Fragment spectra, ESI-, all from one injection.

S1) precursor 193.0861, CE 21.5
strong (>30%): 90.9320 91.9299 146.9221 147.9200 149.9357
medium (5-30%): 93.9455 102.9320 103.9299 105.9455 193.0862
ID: Reads as inorganic or metal-containing ion. The spectrum may be mixed. RT 3.3 min.

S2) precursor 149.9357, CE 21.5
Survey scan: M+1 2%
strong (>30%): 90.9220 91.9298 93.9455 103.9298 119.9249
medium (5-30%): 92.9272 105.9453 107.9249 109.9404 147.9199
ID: Reads as inorganic or metal-containing ion. RT 3.3 min.

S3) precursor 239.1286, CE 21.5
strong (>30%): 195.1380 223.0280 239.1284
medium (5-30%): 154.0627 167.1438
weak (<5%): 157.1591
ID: C13H19O4-; most likely C13H20O4 as [M-H]-. No structure assigned. This scan alone may not settle the call. RT 3.3 min.
Chance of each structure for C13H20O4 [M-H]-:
  CC(C)CC(=O)C1=C(O)C(CC(C)C)OC1=O 6%
  CC(C)(C)C(=O)C1(O)OC(=O)C=C1C(C)(C)C (in silico) 6%
  other 88%
Peak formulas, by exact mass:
  239.1284 C13H19O4- (precursor)
  195.1380 C12H19O2- (CO2 lost)
  167.1438 C11H19O- (C2O3 lost)
  154.0627 C8H10O3-•

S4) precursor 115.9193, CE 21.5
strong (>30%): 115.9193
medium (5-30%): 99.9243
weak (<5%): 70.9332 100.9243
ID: Reads as inorganic or metal-containing ion. This scan alone may not settle the call. RT 3.3 min.

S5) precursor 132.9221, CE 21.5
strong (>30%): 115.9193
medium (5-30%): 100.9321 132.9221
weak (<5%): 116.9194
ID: Reads as inorganic or metal-containing ion. This scan alone may not settle the call. RT 3.3 min.

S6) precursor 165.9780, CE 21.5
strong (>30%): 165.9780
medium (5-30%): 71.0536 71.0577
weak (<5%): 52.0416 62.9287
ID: Reads as inorganic or metal-containing ion. This scan alone may not settle the call. RT 3.3 min.

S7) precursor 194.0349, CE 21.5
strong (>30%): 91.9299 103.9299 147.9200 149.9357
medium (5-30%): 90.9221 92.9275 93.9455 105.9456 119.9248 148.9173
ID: Reads as inorganic or metal-containing ion. The spectrum may be mixed. RT 3.3 min.

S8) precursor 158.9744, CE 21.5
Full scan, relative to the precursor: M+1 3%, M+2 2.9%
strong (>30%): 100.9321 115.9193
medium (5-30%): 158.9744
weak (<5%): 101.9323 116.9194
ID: Reads as inorganic or metal-containing ion. RT 3.3 min.

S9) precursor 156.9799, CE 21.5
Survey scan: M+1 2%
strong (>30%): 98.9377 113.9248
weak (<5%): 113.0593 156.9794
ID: Reads as inorganic or metal-containing ion. RT 3.4 min.

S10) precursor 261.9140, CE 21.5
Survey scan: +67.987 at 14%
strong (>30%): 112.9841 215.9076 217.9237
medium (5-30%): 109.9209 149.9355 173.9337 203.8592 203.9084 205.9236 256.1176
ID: Reads as inorganic or metal-containing ion. RT 3.4 min.

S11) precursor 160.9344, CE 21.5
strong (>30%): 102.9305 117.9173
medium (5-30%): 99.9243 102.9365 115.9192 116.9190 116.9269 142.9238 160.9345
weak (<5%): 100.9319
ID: Reads as inorganic or metal-containing ion. The spectrum may be mixed. RT 3.4 min.

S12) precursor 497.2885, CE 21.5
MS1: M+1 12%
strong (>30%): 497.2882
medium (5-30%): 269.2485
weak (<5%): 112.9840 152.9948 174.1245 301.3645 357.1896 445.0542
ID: Best ion formula, uncertain: C23H46O9P-. This scan alone may not settle the call. RT 3.4 min.
Peak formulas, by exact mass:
  497.2882 C23H46O9P- (precursor)
  269.2485 C17H33O2-
  152.9948 C3H6O5P-

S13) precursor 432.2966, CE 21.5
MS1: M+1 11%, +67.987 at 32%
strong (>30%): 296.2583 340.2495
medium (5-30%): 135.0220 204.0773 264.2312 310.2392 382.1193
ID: Best ion formula, uncertain: C22H42NO7-. RT 3.4 min.

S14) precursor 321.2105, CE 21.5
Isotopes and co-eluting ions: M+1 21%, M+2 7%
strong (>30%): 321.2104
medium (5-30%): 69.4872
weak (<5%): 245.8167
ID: Best ion formula, uncertain: C16H33O4S-. This scan alone may not settle the call. RT 3.4 min.

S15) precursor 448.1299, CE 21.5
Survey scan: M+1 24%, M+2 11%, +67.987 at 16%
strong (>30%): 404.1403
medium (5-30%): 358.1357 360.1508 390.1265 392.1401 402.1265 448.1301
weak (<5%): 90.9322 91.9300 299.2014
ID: Best ion formula, uncertain: C27H18N3O4-. RT 3.4 min.
Peak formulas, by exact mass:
  448.1301 C27H18N3O4- (precursor)
  404.1403 C26H18N3O2- (CO2 lost)
  392.1401 C25H18N3O2- (C2O2 lost)
  360.1508 C25H18N3- (C2O4 lost)
  358.1357 C25H16N3- (C2H2O4 lost)

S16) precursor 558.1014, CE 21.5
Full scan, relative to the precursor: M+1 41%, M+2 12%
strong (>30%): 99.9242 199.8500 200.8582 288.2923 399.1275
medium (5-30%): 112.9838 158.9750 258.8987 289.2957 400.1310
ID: Reads as inorganic or metal-containing ion. RT 3.4 min.

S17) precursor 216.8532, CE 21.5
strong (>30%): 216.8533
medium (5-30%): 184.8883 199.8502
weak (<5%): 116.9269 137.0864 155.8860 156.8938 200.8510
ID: Reads as inorganic or metal-containing ion. RT 3.4 min.

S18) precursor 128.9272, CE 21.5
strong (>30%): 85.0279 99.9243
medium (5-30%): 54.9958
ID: Reads as inorganic or metal-containing ion. This scan alone may not settle the call. The spectrum may be mixed. RT 3.4 min.

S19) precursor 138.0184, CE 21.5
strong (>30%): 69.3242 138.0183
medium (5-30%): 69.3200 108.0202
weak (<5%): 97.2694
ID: Reads as inorganic or metal-containing ion. This scan alone may not settle the call. RT 3.4 min.

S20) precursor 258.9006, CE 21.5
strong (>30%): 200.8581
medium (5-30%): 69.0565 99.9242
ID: Reads as inorganic or metal-containing ion. RT 3.5 min.

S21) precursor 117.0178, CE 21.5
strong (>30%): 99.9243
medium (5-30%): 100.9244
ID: Reads as inorganic or metal-containing ion. This scan alone may not settle the call. The spectrum may be mixed. RT 3.5 min.

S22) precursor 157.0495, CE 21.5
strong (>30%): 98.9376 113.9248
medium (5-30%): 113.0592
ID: Reads as inorganic or metal-containing ion. The spectrum may be mixed. RT 3.5 min.

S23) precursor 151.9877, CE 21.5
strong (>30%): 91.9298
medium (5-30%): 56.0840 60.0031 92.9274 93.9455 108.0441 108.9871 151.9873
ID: Reads as inorganic or metal-containing ion. RT 3.5 min.

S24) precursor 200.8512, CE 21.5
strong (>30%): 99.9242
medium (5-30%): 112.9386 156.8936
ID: Reads as inorganic or metal-containing ion. This scan alone may not settle the call. The spectrum may be mixed. RT 3.5 min.

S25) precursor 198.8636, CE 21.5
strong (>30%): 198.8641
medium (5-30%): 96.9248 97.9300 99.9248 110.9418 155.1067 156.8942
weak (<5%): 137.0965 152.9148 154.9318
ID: Reads as inorganic or metal-containing ion. The spectrum may be mixed. RT 3.5 min.

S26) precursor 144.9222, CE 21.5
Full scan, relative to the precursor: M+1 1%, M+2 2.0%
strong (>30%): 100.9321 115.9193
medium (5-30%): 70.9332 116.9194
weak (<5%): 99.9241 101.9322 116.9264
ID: Reads as inorganic or metal-containing ion. RT 3.5 min.

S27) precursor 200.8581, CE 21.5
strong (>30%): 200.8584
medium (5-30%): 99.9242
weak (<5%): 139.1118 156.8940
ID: Reads as inorganic or metal-containing ion. This scan alone may not settle the call. RT 3.5 min.

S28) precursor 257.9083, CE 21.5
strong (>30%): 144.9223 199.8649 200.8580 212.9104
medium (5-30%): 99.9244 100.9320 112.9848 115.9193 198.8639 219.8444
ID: Reads as inorganic or metal-containing ion. RT 3.5 min.

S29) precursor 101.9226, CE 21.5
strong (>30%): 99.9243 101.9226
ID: Reads as inorganic or metal-containing ion. This scan alone may not settle the call. The spectrum may be mixed. RT 3.5 min.

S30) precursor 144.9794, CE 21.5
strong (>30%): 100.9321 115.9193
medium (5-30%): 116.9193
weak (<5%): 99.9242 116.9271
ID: Reads as inorganic or metal-containing ion. The spectrum may be mixed. RT 3.5 min.

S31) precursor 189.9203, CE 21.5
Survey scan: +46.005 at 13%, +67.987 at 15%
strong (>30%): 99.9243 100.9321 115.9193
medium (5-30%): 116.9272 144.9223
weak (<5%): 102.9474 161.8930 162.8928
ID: Reads as inorganic or metal-containing ion. RT 3.5 min.

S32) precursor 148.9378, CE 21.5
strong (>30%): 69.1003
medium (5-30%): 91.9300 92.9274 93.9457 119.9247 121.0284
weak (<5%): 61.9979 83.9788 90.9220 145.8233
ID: Reads as inorganic or metal-containing ion. The spectrum may be mixed. RT 3.5 min.

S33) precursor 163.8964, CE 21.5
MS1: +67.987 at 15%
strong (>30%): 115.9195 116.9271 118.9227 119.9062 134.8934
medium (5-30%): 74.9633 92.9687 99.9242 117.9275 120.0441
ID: Reads as inorganic or metal-containing ion. RT 3.5 min.

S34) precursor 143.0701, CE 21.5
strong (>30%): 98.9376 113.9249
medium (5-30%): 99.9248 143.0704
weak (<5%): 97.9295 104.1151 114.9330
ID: Reads as inorganic or metal-containing ion. The spectrum may be mixed. RT 3.5 min.

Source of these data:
Sample origin: Solanum lycopersicum
Instrument: Thermo Q Exactive Plus Orbitrap
Run details: extract: isopropanol/chloroform/methanol lipid extraction; material: roots; treatment: hypoxia (48 h waterlogging); method: C30 reversed phase, negative mode; strain: Moneymaker; chromatography: Reversed phase; Thermo Accucore C30 (150 x 2.1mm,2.6um)
Project: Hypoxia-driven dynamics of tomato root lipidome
